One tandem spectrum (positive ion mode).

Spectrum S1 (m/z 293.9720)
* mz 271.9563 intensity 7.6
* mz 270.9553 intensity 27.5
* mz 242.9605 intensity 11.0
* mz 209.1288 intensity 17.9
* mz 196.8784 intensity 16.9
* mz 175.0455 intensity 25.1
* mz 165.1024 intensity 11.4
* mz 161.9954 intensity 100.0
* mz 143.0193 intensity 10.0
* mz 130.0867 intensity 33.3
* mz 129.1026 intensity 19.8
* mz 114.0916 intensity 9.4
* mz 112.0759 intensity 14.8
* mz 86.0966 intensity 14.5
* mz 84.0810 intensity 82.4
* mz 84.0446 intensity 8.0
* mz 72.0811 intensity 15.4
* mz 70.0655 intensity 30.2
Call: By mass alone: 86.0966 C5H12N+, 84.0810 C5H10N+, 84.0446 C4H6NO+, 72.0811 C4H10N+, 70.0655 C4H8N+. Possible markers: 84.0810 (lysine or pipecolate immonium), 70.0655 (proline immonium). No confident formula. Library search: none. tR 0.2 min.

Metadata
Organism or sample type: Homo sapiens
Instrument: Q Exactive
Preparation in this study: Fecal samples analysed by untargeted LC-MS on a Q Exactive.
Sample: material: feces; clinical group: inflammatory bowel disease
Dataset: IBD Stool Samples Metabolomics
